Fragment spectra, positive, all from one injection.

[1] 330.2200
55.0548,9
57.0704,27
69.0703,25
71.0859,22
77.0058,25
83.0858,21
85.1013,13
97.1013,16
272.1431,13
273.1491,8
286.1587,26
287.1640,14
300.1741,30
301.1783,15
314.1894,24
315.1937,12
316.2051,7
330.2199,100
Small ions: 71.0859 C5H11+, 69.0703 C5H9+, 57.0704 C4H9+. No formula scored well. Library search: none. tR 5.7 min.

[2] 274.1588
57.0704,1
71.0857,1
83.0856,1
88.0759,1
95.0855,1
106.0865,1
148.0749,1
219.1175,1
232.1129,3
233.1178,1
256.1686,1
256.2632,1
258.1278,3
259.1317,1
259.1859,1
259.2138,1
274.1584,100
Mass differences fit C3H6 to 232.1129. Main product ions: 258.1278 C19H16N+, 232.1129 C17H14N+, 95.0855 C7H11+. Ion formula probably C20H20N+. (p = 0.60). tR 5.7 min.

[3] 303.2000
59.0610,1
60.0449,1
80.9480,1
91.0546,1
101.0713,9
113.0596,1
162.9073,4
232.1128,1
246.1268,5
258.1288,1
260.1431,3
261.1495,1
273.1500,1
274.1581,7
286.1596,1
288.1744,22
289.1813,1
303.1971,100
Small ions: 101.0713 C4H9N2O+, 59.0610 C2H7N2+. No formula scored well. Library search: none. tR 5.8 min.

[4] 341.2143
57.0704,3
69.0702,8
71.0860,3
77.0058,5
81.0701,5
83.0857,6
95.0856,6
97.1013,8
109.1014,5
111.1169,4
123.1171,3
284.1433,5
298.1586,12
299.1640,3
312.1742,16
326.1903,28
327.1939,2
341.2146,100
Ranked ion formulas (unconfirmed): C19H33O3S+ 0.82. If C19H33O3S+: fragments: 97.1013 C7H13+, 95.0856 C7H11+, 83.0857 C6H11+, 69.0702 C5H9+. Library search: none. tR 5.8 min.

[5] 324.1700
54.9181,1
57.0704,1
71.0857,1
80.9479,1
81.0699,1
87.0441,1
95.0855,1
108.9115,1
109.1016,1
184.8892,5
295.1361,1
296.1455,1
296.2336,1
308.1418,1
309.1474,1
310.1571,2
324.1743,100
Small ions: 95.0855 C7H11+, 81.0699 C6H9+, 57.0704 C4H9+. No formula scored well. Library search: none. tR 5.8 min.

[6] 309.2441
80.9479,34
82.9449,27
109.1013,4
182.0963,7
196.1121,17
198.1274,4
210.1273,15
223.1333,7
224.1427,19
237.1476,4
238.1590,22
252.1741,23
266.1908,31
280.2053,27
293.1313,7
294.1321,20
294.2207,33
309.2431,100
Small ions: 109.1013 C8H13+. No formula scored well. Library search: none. tR 5.9 min.

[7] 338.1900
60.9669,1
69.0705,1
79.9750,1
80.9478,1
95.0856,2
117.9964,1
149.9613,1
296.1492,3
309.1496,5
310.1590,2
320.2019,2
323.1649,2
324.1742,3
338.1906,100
Mass differences fit C2H4 to 310.1590. Small ions: 95.0856 C7H11+, 69.0705 C5H9+. No formula scored well. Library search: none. tR 6.0 min.

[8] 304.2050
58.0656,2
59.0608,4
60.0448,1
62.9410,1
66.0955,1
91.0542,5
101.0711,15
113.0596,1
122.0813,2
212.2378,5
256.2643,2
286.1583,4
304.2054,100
Ranked ion formulas (unconfirmed): C14H30N3O2S+ 0.71. If right, neutral C14H29N3O2S, [M+H]+. If C14H30N3O2S+: fragments: 212.2378 C14H30N+, 113.0596 C6H9O2+, 101.0711 C4H9N2O+, 91.0542 C7H7+, 59.0608 C2H7N2+, 58.0656 C3H8N+. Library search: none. tR 6.0 min.

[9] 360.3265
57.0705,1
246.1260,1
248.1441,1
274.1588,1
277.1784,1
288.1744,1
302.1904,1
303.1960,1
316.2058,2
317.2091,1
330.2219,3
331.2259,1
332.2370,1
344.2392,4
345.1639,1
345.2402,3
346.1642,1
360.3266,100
Ion formula C24H42NO+; adduct and structure open. This scan alone may not settle the call. tR 6.0 min.

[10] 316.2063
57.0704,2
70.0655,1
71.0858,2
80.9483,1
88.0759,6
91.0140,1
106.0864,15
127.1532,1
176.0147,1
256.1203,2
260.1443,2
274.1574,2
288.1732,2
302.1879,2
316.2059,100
Mass differences fit C4H8 to 260.1443. Small ions: 106.0864 C4H12NO2+, 88.0759 C4H10NO+, 71.0858 C5H11+. No formula scored well. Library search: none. tR 6.0 min.

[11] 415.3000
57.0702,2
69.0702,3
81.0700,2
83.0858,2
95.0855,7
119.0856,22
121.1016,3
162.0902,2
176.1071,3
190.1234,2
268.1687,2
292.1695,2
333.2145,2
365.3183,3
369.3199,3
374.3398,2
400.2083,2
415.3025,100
Small ions: 121.1016 C9H13+, 119.0856 C9H11+, 95.0855 C7H11+. No formula scored well. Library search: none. tR 6.0 min.

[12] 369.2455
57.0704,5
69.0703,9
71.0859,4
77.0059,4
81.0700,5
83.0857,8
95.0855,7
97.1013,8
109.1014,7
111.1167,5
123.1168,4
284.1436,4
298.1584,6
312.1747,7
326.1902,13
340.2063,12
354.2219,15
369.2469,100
Small ions: 97.1013 C7H13+, 83.0857 C6H11+, 69.0703 C5H9+. Ranked ion formulas (unconfirmed): C21H37O3S+ 0.24. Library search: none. tR 6.1 min.

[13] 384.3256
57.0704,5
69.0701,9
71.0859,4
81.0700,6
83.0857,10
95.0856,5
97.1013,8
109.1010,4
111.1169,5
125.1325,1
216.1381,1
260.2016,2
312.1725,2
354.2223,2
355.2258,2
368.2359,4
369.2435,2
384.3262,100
Ion formula probably C26H42NO+. (p = 0.57). tR 6.1 min.

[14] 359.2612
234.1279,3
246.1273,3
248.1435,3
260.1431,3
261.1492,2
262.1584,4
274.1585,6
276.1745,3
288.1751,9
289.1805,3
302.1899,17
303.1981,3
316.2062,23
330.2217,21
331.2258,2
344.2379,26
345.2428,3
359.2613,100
Mass differences fit C4H8 to 303.1981. Ranked ion formulas (unconfirmed): C20H39O3S+ 0.18. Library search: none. tR 6.1 min.

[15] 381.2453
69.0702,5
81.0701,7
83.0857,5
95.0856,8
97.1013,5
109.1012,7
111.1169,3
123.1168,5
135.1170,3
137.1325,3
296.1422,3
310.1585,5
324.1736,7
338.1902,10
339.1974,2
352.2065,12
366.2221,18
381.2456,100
Mass differences fit C3H6 to 339.1974. Small ions: 109.1012 C8H13+, 95.0856 C7H11+, 81.0701 C6H9+. No formula scored well. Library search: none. tR 6.1 min.

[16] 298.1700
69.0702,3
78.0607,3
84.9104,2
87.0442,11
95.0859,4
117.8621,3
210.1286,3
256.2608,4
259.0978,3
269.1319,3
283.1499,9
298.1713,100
Small ions: 95.0859 C7H11+, 87.0442 C4H7O2+, 69.0702 C5H9+. No formula scored well. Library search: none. tR 6.1 min.

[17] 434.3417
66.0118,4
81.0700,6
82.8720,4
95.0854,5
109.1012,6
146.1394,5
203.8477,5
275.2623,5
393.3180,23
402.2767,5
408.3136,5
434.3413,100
Small ions: 109.1012 C8H13+, 95.0854 C7H11+, 81.0700 C6H9+. No formula scored well. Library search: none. tR 6.1 min.

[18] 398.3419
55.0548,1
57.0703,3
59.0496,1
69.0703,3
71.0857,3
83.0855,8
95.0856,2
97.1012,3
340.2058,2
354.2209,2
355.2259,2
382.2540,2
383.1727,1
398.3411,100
Main product ions: 97.1012 C7H13+, 83.0855 C6H11+, 71.0857 C5H11+, 57.0703 C4H9+. Ion formula probably C27H44NO+. (p = 0.87). tR 6.1 min.

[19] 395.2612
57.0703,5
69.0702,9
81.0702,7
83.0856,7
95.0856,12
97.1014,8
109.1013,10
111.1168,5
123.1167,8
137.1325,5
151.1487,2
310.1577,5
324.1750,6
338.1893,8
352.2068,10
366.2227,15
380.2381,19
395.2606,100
Small ions: 109.1013 C8H13+, 95.0856 C7H11+, 69.0702 C5H9+. Ranked ion formulas (unconfirmed): C23H39O3S+ 0.27. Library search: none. tR 6.2 min.

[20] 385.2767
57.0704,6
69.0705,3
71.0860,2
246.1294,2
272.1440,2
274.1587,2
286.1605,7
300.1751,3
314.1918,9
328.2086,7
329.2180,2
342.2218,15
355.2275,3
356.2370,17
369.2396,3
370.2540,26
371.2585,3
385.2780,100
Small ions: 71.0860 C5H11+, 69.0705 C5H9+, 57.0704 C4H9+. Ranked ion formulas (unconfirmed): C22H41O3S+ 0.12. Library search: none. tR 6.2 min.

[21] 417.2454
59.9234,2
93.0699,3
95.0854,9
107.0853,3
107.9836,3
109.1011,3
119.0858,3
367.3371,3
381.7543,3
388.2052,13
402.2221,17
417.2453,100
Ranked ion formulas (unconfirmed): C25H37O3S+ 0.61. If C25H37O3S+: fragment formulas: 119.0858 C9H11+, 95.0854 C7H11+. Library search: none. tR 6.2 min.

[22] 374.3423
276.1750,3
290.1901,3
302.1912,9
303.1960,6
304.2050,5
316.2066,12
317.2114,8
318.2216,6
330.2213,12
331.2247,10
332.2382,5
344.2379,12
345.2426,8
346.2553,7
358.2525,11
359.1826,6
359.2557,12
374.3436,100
Ion formula C25H44NO+; adduct and structure open. This scan alone may not settle the call. tR 6.2 min.

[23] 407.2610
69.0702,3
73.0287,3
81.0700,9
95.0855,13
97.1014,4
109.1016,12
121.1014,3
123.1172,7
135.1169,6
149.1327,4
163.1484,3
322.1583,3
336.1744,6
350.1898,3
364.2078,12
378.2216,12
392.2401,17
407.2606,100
Small ions: 109.1016 C8H13+, 95.0855 C7H11+, 81.0700 C6H9+. No formula scored well. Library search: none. tR 6.2 min.

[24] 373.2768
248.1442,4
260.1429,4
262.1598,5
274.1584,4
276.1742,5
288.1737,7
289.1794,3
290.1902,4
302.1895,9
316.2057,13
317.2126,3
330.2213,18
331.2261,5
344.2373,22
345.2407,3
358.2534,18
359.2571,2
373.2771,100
Ranked ion formulas (unconfirmed): C21H41O3S+ 0.09. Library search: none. tR 6.2 min.

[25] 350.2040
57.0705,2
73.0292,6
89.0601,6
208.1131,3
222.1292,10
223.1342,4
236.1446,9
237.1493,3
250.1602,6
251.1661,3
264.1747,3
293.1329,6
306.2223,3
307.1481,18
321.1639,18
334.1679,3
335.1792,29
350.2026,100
Small ions: 89.0601 C4H9O2+, 73.0292 C3H5O2+, 57.0705 C4H9+. Often a marker: 89.0601 (polyethylene glycol unit); isomers are possible. No formula scored well. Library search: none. tR 6.2 min.

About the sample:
Source given for the study: environmental samples
Mass spectrometer: Q Exactive
Preparation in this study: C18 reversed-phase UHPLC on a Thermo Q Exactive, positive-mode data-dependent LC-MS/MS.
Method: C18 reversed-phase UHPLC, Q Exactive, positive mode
Dataset: EMP 500 Metabolomics
Tags: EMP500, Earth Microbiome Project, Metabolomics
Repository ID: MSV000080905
